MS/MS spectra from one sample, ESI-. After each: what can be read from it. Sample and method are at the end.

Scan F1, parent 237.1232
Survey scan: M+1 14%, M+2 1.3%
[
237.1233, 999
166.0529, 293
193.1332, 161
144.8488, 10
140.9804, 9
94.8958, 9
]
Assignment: Best ion formula, uncertain: C12H17N2O3-. This scan alone may not settle the call. Eluted at 25.0 min. Collision energy 35.

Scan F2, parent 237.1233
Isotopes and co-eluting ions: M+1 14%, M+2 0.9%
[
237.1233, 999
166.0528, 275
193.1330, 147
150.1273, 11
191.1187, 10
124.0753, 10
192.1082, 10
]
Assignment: Best ion formula, uncertain: C12H17N2O3-. Eluted at 23.8 min. Collision energy 35.

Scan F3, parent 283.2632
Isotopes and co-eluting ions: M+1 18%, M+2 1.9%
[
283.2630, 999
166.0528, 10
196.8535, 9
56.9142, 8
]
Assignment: The ion is C18H35O2-. Eluted at 23.8 min. Collision energy 35.

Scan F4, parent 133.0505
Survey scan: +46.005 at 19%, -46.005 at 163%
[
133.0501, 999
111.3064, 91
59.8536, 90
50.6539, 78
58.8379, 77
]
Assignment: The ion is C5H9O4-. This scan alone may not settle the call. Eluted at 24.9 min. Collision energy 35.

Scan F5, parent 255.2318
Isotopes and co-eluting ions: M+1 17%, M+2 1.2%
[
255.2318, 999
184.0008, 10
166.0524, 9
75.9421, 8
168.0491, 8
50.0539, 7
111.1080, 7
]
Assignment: Best ion formula, uncertain: C16H31O2-. Eluted at 24.5 min. Collision energy 35.

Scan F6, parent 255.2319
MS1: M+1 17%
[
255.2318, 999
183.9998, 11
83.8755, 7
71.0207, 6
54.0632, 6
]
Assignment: The ion is C16H31O2-. Eluted at 24.1 min. Collision energy 35.

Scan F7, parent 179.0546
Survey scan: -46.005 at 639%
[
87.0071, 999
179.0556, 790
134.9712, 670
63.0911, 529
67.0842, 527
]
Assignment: Best ion formula, uncertain: C6H11O6-. This scan alone may not settle the call. Some main peaks are unassigned, so the spectrum may be mixed. Eluted at 24.2 min. Collision energy 35.

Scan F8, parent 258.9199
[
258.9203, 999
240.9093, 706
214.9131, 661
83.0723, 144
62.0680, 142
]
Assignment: Reads as inorganic or metal-containing ion. Eluted at 25.1 min. Collision energy 35.

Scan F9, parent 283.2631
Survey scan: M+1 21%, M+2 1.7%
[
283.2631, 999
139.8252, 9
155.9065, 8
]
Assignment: The ion is C18H35O2-. This scan alone may not settle the call. Eluted at 24.2 min. Collision energy 35.

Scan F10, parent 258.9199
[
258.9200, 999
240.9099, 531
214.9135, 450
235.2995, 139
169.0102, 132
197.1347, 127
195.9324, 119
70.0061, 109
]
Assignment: Reads as inorganic or metal-containing ion. This scan alone may not settle the call. Eluted at 24.4 min. Collision energy 35.

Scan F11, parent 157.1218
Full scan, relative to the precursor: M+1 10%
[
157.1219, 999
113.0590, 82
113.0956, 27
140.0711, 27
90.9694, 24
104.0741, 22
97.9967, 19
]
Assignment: Best ion formula, uncertain: C9H17O2-. This scan alone may not settle the call. Eluted at 24.4 min. Collision energy 35.

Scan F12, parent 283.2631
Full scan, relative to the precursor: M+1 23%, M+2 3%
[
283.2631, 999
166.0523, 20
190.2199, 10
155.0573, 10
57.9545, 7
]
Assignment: The ion is C18H35O2-. Eluted at 25.1 min. Collision energy 35.

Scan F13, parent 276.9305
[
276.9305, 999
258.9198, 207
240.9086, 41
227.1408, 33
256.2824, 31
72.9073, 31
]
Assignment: Reads as inorganic or metal-containing ion. Eluted at 24.7 min. Collision energy 35.

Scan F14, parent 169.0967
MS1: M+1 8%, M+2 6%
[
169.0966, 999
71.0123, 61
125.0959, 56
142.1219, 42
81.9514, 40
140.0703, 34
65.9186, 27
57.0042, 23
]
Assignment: The ion is C8H13N2O2-. This scan alone may not settle the call. Eluted at 24.4 min. Collision energy 35.

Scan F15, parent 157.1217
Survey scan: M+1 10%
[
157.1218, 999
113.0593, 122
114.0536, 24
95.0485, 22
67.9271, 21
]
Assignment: The ion is C9H17O2-. This scan alone may not settle the call. Eluted at 24.8 min. Collision energy 35.

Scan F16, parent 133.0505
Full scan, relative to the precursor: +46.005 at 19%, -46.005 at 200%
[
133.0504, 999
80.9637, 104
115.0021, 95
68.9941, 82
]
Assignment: The ion is C5H9O4-. This scan alone may not settle the call. Eluted at 24.5 min. Collision energy 35.

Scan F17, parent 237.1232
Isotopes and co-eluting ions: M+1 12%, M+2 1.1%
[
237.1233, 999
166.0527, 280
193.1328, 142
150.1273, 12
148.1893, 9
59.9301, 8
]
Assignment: Best ion formula, uncertain: C12H17N2O3-. Eluted at 24.2 min. Collision energy 35.

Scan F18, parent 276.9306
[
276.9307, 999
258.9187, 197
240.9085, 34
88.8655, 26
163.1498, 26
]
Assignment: Reads as inorganic or metal-containing ion. Eluted at 24.1 min. Collision energy 35.

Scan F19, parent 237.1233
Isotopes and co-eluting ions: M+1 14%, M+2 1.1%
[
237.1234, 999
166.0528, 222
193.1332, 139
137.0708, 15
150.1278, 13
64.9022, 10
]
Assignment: Best ion formula, uncertain: C12H17N2O3-. Eluted at 24.6 min. Collision energy 35.

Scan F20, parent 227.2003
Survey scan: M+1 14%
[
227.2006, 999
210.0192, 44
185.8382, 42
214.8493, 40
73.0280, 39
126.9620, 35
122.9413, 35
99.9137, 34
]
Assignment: Best ion formula, uncertain: C14H27O2-. This scan alone may not settle the call. Eluted at 24.3 min. Collision energy 35.

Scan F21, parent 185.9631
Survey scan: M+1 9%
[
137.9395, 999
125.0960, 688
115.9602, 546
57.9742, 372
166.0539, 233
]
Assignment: Reads as inorganic or metal-containing ion. Eluted at 24.6 min. Collision energy 35.

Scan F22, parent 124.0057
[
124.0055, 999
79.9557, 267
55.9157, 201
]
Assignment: Reads as inorganic or metal-containing ion. This scan alone may not settle the call. The spectrum may be mixed. Eluted at 23.9 min. Collision energy 35.

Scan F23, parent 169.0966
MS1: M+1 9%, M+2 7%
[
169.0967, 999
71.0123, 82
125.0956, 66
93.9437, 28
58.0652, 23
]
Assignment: The ion is C8H13N2O2-. This scan alone may not settle the call. Eluted at 23.9 min. Collision energy 35.

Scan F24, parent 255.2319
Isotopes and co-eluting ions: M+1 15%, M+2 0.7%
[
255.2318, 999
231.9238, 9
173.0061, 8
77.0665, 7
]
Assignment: The ion is C16H31O2-. Eluted at 25.0 min. Collision energy 35.

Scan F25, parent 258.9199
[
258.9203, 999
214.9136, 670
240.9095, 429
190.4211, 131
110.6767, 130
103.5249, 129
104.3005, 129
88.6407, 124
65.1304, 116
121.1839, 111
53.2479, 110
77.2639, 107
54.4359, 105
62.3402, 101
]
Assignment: Reads as inorganic or metal-containing ion. Eluted at 24.0 min. Collision energy 35.

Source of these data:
Source: Mus musculus
Mass spectrometer: Thermo Q Exactive Orbitrap
Preparation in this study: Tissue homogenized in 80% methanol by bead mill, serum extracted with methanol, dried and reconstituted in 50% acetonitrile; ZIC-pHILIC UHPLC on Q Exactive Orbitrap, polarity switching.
Time: embryonic day 12
Genotype: wild type dam
Material: fetal brain
Treatment: 13C-glucose infusion of dam for 3 hours
Health: normal pregnancy (euglycemic)
Study: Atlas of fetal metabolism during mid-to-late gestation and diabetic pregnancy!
